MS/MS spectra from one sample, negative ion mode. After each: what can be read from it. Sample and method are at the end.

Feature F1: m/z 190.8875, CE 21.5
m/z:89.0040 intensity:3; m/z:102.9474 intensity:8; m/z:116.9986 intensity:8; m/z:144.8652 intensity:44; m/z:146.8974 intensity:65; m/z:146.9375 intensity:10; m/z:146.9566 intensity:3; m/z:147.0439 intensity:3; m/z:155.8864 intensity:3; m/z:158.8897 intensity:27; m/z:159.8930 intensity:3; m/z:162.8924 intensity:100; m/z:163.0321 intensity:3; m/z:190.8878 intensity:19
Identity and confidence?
Reads as inorganic or metal-containing ion. The spectrum may be mixed. RT = 27.6 min

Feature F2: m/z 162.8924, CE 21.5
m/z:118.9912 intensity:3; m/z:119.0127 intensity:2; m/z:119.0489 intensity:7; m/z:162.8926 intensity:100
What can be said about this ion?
Reads as inorganic or metal-containing ion. A better scan would help confirm this. The spectrum may be mixed. RT = 27.6 min

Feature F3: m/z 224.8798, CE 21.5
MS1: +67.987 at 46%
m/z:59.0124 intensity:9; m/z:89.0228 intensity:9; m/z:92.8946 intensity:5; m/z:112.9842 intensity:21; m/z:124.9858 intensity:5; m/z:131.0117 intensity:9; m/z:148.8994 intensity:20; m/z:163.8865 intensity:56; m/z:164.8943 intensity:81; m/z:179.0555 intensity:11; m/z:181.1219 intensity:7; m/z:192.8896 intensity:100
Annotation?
Reads as inorganic or metal-containing ion. RT = 27.6 min

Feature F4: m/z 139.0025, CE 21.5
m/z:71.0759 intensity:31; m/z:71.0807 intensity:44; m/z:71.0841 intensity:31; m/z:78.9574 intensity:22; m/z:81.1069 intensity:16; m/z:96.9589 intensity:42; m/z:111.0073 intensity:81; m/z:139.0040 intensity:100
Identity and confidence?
Reads as inorganic or metal-containing ion. A better scan would help confirm this. The spectrum may be mixed. RT = 27.6 min

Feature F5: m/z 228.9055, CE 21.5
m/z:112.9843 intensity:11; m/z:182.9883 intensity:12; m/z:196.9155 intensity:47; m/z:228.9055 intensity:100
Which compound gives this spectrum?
Reads as inorganic or metal-containing ion. The spectrum may be mixed. RT = 27.6 min

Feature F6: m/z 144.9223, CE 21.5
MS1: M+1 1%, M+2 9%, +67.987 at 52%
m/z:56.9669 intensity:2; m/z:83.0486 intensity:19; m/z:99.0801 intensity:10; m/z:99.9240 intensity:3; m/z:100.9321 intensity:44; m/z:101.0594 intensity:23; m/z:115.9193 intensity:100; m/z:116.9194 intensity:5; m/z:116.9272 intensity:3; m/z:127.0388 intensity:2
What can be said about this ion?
Reads as inorganic or metal-containing ion. RT = 27.6 min

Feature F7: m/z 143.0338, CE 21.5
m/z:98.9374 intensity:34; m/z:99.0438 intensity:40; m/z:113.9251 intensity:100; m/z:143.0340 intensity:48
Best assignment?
Reads as inorganic or metal-containing ion. The spectrum may be mixed. RT = 27.6 min

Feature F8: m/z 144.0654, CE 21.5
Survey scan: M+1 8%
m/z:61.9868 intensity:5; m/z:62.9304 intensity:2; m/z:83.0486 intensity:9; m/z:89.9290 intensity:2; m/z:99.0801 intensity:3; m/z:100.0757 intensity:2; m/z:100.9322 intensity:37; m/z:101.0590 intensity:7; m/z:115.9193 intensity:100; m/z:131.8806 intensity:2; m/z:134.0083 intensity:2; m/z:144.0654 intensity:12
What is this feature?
Reads as inorganic or metal-containing ion. RT = 27.6 min

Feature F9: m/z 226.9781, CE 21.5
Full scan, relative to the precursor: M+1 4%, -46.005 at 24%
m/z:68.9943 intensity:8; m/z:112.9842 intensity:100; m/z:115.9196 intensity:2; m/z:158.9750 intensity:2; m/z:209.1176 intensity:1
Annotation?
Reads as inorganic or metal-containing ion. A better scan would help confirm this. RT = 27.6 min

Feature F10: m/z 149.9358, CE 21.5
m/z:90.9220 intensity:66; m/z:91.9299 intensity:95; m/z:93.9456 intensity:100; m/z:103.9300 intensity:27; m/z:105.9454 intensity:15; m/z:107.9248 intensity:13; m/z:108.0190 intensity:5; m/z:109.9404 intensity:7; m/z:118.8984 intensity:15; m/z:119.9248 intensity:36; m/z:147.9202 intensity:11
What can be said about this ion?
Reads as inorganic or metal-containing ion. RT = 27.6 min

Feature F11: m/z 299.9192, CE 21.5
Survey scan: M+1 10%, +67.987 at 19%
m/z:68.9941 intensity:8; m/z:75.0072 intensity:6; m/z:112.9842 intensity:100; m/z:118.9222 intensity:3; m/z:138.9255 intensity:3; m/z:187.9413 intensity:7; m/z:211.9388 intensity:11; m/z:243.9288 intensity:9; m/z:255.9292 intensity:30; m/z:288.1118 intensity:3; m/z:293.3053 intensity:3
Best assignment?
Reads as inorganic or metal-containing ion. RT = 27.6 min

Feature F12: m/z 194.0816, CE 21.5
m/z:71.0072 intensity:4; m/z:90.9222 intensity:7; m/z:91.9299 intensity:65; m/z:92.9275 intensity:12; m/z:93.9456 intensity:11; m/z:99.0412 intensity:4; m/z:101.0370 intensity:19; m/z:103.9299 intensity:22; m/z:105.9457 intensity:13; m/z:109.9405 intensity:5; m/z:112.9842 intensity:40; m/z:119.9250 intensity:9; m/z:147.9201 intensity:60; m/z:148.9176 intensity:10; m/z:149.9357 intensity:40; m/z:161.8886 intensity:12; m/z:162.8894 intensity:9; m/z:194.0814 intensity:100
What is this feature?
Reads as inorganic or metal-containing ion. The spectrum may be mixed. RT = 27.6 min

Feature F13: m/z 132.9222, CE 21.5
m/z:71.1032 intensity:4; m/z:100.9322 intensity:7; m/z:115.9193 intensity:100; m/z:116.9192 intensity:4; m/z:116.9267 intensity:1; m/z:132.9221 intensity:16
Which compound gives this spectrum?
Reads as inorganic or metal-containing ion. A better scan would help confirm this. RT = 27.6 min

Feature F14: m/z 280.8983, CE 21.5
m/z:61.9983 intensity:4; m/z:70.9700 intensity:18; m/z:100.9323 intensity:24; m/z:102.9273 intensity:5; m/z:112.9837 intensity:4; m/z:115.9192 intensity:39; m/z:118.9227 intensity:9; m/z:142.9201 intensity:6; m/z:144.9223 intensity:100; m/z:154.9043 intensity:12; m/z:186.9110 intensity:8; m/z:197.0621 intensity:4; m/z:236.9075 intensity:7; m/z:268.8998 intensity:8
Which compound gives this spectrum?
Reads as inorganic or metal-containing ion. RT = 27.6 min

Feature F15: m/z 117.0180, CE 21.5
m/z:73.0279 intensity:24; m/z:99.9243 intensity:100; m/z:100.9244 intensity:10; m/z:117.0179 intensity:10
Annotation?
Reads as inorganic or metal-containing ion. The spectrum may be mixed. RT = 27.6 min

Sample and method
Sample origin: Solanum lycopersicum
Acquired on: Thermo Q Exactive Plus Orbitrap
Study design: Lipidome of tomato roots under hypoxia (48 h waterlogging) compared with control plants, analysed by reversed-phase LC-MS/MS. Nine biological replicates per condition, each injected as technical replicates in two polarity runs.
Sample: treatment: control (no waterlogging); strain: Moneymaker; extract: isopropanol/chloroform/methanol lipid extraction; material: roots; method: C30 reversed phase, negative mode
Project: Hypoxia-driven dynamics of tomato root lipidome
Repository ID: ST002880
